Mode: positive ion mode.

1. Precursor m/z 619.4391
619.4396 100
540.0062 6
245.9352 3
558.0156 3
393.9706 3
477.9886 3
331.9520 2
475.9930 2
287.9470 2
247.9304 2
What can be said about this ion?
Best ion formula, uncertain: C31H64NaO10+. Another ion of the same compound would help confirm this. It comes off at 6.9 min.

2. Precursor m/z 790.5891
790.5891 100 C39H84NO14+ (precursor)
89.0605 25 C4H9O2+
133.0851 20 C6H13O3+
177.1125 11
773.5673 7
85.1030 4
183.2126 4
227.2318 3
774.5724 2
134.0907 2
Identity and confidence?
C39H84NO14+; most likely C39H80O14 as [M+NH4]+. No structure assigned. (p = 0.88). It comes off at 6.9 min.
Candidates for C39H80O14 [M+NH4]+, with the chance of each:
  CCCCCCCCCCCCCOCCOCCOCCOCCOCCOCCOCCOCCOCCOCCOCCOCCOCCO (0.37)
  CC(C)CCCCCCCCCCOCCOCCOCCOCCOCCOCCOCCOCCOCCOCCOCCOCCOCCO (0.06)
  other (0.57)

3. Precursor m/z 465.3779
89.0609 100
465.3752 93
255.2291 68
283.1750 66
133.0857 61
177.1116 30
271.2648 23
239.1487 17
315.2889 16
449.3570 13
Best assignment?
Best ion formula, uncertain: C25H53O7+. This scan alone may not settle the call. It comes off at 7.0 min.

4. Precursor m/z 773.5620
255.2297 100 C16H31O2+
133.0855 32 C6H13O3+
773.5643 31 C39H81O14+ (precursor)
89.0606 24
177.1134 11
256.2349 11
221.1375 10 C10H21O5+
271.2604 7
131.0693 5 C6H11O3+
757.5381 5
What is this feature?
Best ion formula, uncertain: C39H81O14+. Another ion of the same compound would help confirm this. (p = 0.66). It comes off at 6.9 min.

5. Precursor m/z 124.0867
124.0863 100 C6H10N3+ (precursor)
83.0596 11 C4H7N2+ (C2H3N lost)
113.9601 4
Identity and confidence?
Ion formula C6H10N3+; adduct and structure open. This scan alone may not settle the call. (p = 0.91). It comes off at 7.3 min.

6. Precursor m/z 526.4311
509.4029 100 C27H57O8+ (NH3 lost)
526.4303 82 C27H60NO8+ (precursor)
89.0607 36
133.0841 31
510.4055 28
177.1113 18
327.1995 15 C14H31O8+
85.1008 10 C6H13+
271.2596 9
315.2934 7
Which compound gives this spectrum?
Best ion formula, uncertain: C27H60NO8+. Another ion of the same compound would help confirm this. (p = 0.87). It comes off at 7.0 min.

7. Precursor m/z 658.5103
658.5110 100 C33H72NO11+ (precursor)
641.4823 25 C33H69O11+ (NH3 lost)
89.0605 21 C4H9O2+
133.0852 15 C6H13O3+
177.1123 11
642.4879 9
85.1018 5 C6H13+
131.0700 4 C6H11O3+
113.1321 4 C8H17+
315.2853 3
Identity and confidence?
Tentatively C13-Alcohol-10-ethoxylate, CCCCCCCCCCCCCOCCOCCOCCOCCOCCOCCOCCOCCOCCOCCO or a related isomer (C33H68O11, [M+NH4]+). Likely class: Organooxygen compounds. (p = 0.52). It comes off at 6.9 min.
Candidates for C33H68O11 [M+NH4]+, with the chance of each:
  C13-Alcohol-10-ethoxylate, CCCCCCCCCCCCCOCCOCCOCCOCCOCCOCCOCCOCCOCCOCCO (0.40)
  CC(C)CCCCCCCCCCOCCOCCOCCOCCOCCOCCOCCOCCOCCOCCO (0.07)
  other (0.53)

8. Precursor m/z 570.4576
570.4586 100 C29H64NO9+ (precursor)
553.4300 56 C29H61O9+ (NH3 lost)
89.0608 31
133.0852 25 C6H13O3+
554.4324 18
177.1115 9
371.2277 7 C16H35O9+
221.1356 5
85.1030 4
271.2581 3
Identity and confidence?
Best ion formula, uncertain: C29H64NO9+. Another ion of the same compound would help confirm this. (p = 0.55). It comes off at 6.9 min.

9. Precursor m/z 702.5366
702.5362 100 C35H76NO12+ (precursor)
89.0599 21 C4H9O2+
133.0862 19 C6H13O3+
685.5129 15
177.1120 8
686.5156 8
255.2322 3 C16H31O2+
85.1017 3 C6H13+
87.0454 3
687.5186 2
What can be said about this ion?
Tentatively CCCCCCCCCCCCCOCCOCCOCCOCCOCCOCCOCCOCCOCCOCCOCCO or a related isomer (C35H72O12, [M+NH4]+). (p = 0.51). It comes off at 6.9 min.
Candidates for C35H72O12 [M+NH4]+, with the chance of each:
  CCCCCCCCCCCCCOCCOCCOCCOCCOCCOCCOCCOCCOCCOCCOCCO (0.41)
  CC(C)CCCCCCCCCCOCCOCCOCCOCCOCCOCCOCCOCCOCCOCCOCCO (0.07)
  other (0.52)

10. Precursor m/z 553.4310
255.2305 100 C16H31O2+
89.0612 31
553.4301 30 C29H61O9+ (precursor)
133.0853 21 C6H13O3+
537.4000 17 C28H57O9+ (CH4 lost)
177.1122 13
256.2346 12
538.4003 10
371.2264 9 C16H35O9+
271.2617 8 C17H35O2+
Identity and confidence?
C29H61O9+; most likely C29H60O9 as [M+H]+. No structure assigned. (p = 0.75). It comes off at 7.0 min.
Candidates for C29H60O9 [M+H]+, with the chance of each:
  CCCCCCCCCCCCCOCCOCCOCCOCCOCCOCCOCCOCCO (0.42)
  other (0.58)

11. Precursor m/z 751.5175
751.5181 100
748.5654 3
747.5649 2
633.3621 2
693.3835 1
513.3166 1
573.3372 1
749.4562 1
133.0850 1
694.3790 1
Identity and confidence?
Ion formula C37H76NaO13+; adduct and structure open. Another ion of the same compound would help confirm this. It comes off at 6.9 min.

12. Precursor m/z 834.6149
834.6165 100 C41H88NO15+ (precursor)
133.0861 28 C6H13O3+
89.0598 20 C4H9O2+
177.1111 12
221.1363 7
817.5864 6 C41H85O15+ (NH3 lost)
779.4189 6
315.2896 4 C19H39O3+
85.1030 4
659.3781 4
Which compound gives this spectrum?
C41H88NO15+; most likely C41H84O15 as [M+NH4]+. No structure assigned. This scan alone may not settle the call. (p = 0.70). It comes off at 6.9 min.
Candidates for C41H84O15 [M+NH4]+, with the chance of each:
  CCCCCCCCCCCCCOCCOCCOCCOCCOCCOCCOCCOCCOCCOCCOCCOCCOCCOCCO (0.27)
  other (0.73)

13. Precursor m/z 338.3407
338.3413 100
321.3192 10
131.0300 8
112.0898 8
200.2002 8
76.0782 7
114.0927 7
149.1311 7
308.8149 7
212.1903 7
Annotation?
Ion formula C22H44NO+; adduct and structure open. This scan alone may not settle the call. It comes off at 7.1 min.

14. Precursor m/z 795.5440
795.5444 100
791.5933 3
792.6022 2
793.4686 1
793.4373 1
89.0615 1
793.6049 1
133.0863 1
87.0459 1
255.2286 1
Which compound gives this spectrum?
Best ion formula, uncertain: C39H80NaO14+. Another ion of the same compound would help confirm this. It comes off at 6.8 min.

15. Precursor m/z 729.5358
255.2314 100 C16H31O2+
729.5358 32 C37H77O13+ (precursor)
133.0860 27 C6H13O3+
256.2350 24
89.0608 16
177.1124 13
713.4973 6
315.2859 5
726.4023 4
221.1359 4
Identity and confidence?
Best ion formula, uncertain: C37H77O13+. This scan alone may not settle the call. (p = 0.81). It comes off at 6.9 min.
Candidates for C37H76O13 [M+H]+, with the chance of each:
  CCCCCCCCCCCCCOCCOCCOCCOCCOCCOCCOCCOCCOCCOCCOCCOCCO (0.11)
  other (0.89)

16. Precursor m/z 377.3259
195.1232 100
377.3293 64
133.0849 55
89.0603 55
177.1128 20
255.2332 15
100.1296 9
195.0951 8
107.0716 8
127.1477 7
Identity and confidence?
Formula candidates: C21H45O5+ 0.68. The first would be C21H44O5 as [M+H]+. Under C21H45O5+: fragment formulas: 195.1232 C8H19O5+, 127.1477 C9H19+. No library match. It comes off at 7.0 min.

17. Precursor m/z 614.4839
614.4841 100 C31H68NO10+ (precursor)
597.4540 28 C31H65O10+ (NH3 lost)
89.0611 26
133.0857 17 C6H13O3+
598.4628 10
177.1112 8
221.1352 4
271.2619 4 C17H35O2+
611.3411 3
315.2864 3
What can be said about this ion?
Best ion formula, uncertain: C31H68NO10+. This scan alone may not settle the call. (p = 0.73). It comes off at 6.9 min.
Candidates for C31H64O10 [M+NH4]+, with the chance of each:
  CCCCCCCCCCCCCOCCOCCOCCOCCOCCOCCOCCOCCOCCO (0.13)
  CC(C)CCCCCCCCCCOCCOCCOCCOCCOCCOCCOCCOCCOCCO (0.05)
  other (0.82)

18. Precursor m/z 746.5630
746.5616 100 C37H80NO13+ (precursor)
133.0852 29 C6H13O3+
89.0612 19
729.5314 8 C37H77O13+ (NH3 lost)
177.1084 6
730.5508 4
99.1158 4 C7H15+
221.1368 3 C10H21O5+
183.2074 3
315.2911 3 C22H37N+•
What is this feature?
C37H80NO13+; most likely C37H76O13 as [M+NH4]+. No structure assigned. (p = 0.75). It comes off at 6.9 min.
Candidates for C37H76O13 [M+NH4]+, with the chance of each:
  CCCCCCCCCCCCCOCCOCCOCCOCCOCCOCCOCCOCCOCCOCCOCCOCCO (0.29)
  CC(C)CCCCCCCCCCOCCOCCOCCOCCOCCOCCOCCOCCOCCOCCOCCOCCO (0.04)
  other (0.67)

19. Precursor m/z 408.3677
391.3408 100 C22H47O5+ (NH3 lost)
195.1229 37 C8H19O5+
89.0588 17
392.3425 15
139.1392 10
196.1241 8
393.3402 7
125.1206 6
330.2992 6 C19H40NO3+ (C3H10O2 lost)
99.1190 6
Which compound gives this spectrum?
Best ion formula, uncertain: C22H50NO5+. This scan alone may not settle the call. (p = 0.73). It comes off at 7.4 min.
Candidates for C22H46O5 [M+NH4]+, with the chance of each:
  2-[2-[2-(2-tetradecoxyethoxy)ethoxy]ethoxy]ethanol, CCCCCCCCCCCCCCOCCOCCOCCOCCO (0.24)
  other (0.76)

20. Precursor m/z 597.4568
255.2314 100 C16H31O2+
133.0863 34 C6H13O3+
89.0600 30 C4H9O2+
597.4572 28 C31H65O10+ (precursor)
581.4261 20 C30H61O10+ (CH4 lost)
177.1113 19
256.2335 14
415.2552 10 C18H39O10+
271.2604 7
221.1381 7 C10H21O5+
Which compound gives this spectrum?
Best ion formula, uncertain: C31H65O10+. This scan alone may not settle the call. (p = 0.87). It comes off at 6.9 min.
Candidates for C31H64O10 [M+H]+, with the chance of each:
  CCCCCCCCCCCCCOCCOCCOCCOCCOCCOCCOCCOCCOCCO (0.11)
  COCCCCCCC(OC)C(CCCCCCCCOCCOCCOCCOCCOCCOCCO)OC (0.08)
  CCCCCCCC(CCCCC)OCCOCCOCCOCCOCCOCCOCCOCCOCCO (0.03)
  other (0.78)

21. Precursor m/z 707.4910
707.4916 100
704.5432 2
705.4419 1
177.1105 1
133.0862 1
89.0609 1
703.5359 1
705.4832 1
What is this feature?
Best ion formula, uncertain: C35H72NaO12+. Another ion of the same compound would help confirm this. It comes off at 6.9 min.

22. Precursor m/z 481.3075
481.3070 100 C29H46KO3+ (precursor)
283.2639 41 C18H35O2+
89.0601 9
284.2649 7
188.1017 5
133.0872 4
239.2345 4
85.1018 3 C6H13+
437.2259 3
304.2442 2
Which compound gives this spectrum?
Best ion formula, uncertain: C29H46KO3+. Another ion of the same compound would help confirm this. (p = 0.50). It comes off at 7.4 min.

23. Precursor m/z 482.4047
465.3784 100 C25H53O7+ (NH3 lost)
466.3809 30
482.4019 26 C25H56NO7+ (precursor)
89.0608 26
283.1734 26 C12H27O7+
177.1126 14
133.0854 12
271.2637 8
284.1788 5
315.2905 4
Best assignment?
C25H56NO7+; most likely C25H52O7 as [M+NH4]+. No structure assigned. (p = 0.88). It comes off at 7.0 min.
Candidates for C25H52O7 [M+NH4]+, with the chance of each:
  CCCCCCCCCCCCCOCCOCCOCCOCCOCCOCCO (0.33)
  CC(C)CCCCCCCCCCOCCOCCOCCOCCOCCOCCO (0.15)
  other (0.52)

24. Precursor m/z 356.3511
338.3430 100 C22H44NO+ (H2O lost)
339.3432 16
332.3051 12
93.0381 11
85.1037 10
97.1018 10 C7H13+
321.3159 10 C22H41O+ (H2O + NH3 lost)
303.3170 10
315.2898 10
331.2966 8
Annotation?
C22H46NO2+; most likely C22H45NO2 as [M+H]+. No structure assigned. (p = 0.76). It comes off at 7.1 min.

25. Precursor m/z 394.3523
377.3265 100 C21H45O5+ (NH3 lost)
89.0610 38
378.3261 34
195.1227 34 C8H19O5+
133.0860 21
177.1087 14
271.2646 7
183.2122 7
87.0431 4 C4H7O2+
379.3365 4
Annotation?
Best ion formula, uncertain: C21H48NO5+. This scan alone may not settle the call. (p = 0.75). It comes off at 7.0 min.

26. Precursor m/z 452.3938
435.3680 100 C24H51O6+ (NH3 lost)
436.3701 25
133.0851 23
239.1484 21 C10H23O6+
89.0613 12
285.2769 8
98.9833 8
177.1113 7
452.3963 6 C24H54NO6+ (precursor)
437.3708 6
Annotation?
Tentatively CCCCCCCCCCCCCCOCCOCCOCCOCCOCCO or a related isomer (C24H50O6, [M+NH4]+). (p = 0.64). It comes off at 7.3 min.
Candidates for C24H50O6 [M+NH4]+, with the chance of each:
  CCCCCCCCCCCCCCOCCOCCOCCOCCOCCO (0.64)
  other (0.36)

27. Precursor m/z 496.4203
479.3932 100 C26H55O7+ (NH3 lost)
496.4195 40 C26H58NO7+ (precursor)
133.0862 32
480.3958 30
89.0603 29
283.1736 20 C12H27O7+
177.1121 14
481.4092 6
99.1180 5
285.2734 5
Best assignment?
Tentatively 3,6,9,12,15,18-Hexaoxadotriacontan-1-ol, CCCCCCCCCCCCCCOCCOCCOCCOCCOCCOCCO or a related isomer (C26H54O7, [M+NH4]+). (p = 0.65). It comes off at 7.3 min.
Candidates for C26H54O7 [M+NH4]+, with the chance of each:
  3,6,9,12,15,18-Hexaoxadotriacontan-1-ol, CCCCCCCCCCCCCCOCCOCCOCCOCCOCCOCCO (0.65)
  other (0.35)

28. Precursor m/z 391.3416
391.3418 100 C22H47O5+ (precursor)
195.1213 91 C8H19O5+
89.0603 84
133.0864 62
177.1133 18
85.1016 14 C6H13+
141.1659 11
196.1271 10
347.3170 9 C20H43O4+ (C2H4O lost)
107.0702 9 C4H11O3+
Identity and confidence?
Tentatively 2-[2-[2-(2-tetradecoxyethoxy)ethoxy]ethoxy]ethanol, CCCCCCCCCCCCCCOCCOCCOCCOCCO or a related isomer (C22H46O5, [M+H]+). (p = 0.70). It comes off at 7.4 min.
Candidates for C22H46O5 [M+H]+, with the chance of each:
  2-[2-[2-(2-tetradecoxyethoxy)ethoxy]ethoxy]ethanol, CCCCCCCCCCCCCCOCCOCCOCCOCCO (0.70)
  other (0.30)

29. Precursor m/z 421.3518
89.0601 100
421.3535 96 C23H49O6+ (precursor)
133.0859 73
239.1466 61
255.2296 57
177.1130 45
183.2106 18 C13H27+
85.1012 16 C6H13+
97.1024 14
99.1172 13 C7H15+
What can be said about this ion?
C23H49O6+; most likely C23H48O6 as [M+H]+. No structure assigned. This scan alone may not settle the call. (p = 0.91). It comes off at 7.0 min.
Candidates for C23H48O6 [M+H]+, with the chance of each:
  2-[2-[2-[2-(2-tridecoxyethoxy)ethoxy]ethoxy]ethoxy]ethanol, CCCCCCCCCCCCCOCCOCCOCCOCCOCCO (0.44)
  other (0.56)

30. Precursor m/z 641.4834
255.2312 100 C16H31O2+
133.0863 25 C6H13O3+
256.2340 22
641.4791 20 C33H69O11+ (precursor)
89.0609 16
177.1123 12
625.4518 8 C32H65O11+ (CH4 lost)
271.2644 7
639.3701 6
315.2914 4
What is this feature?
C33H69O11+; most likely C33H68O11 as [M+H]+. No structure assigned. (p = 0.86). It comes off at 6.9 min.
Candidates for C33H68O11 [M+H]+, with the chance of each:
  C13-Alcohol-10-ethoxylate, CCCCCCCCCCCCCOCCOCCOCCOCCOCCOCCOCCOCCOCCOCCO (0.46)
  other (0.54)

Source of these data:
Organism: Homo sapiens
MS platform: maXis
Study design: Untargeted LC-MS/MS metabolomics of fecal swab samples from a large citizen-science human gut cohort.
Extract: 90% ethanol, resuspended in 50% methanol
Material: feces
Clinical group: unhealthy (not otherwise specified)
Dataset: AmericanGut3K dataset
Keywords: Fecal
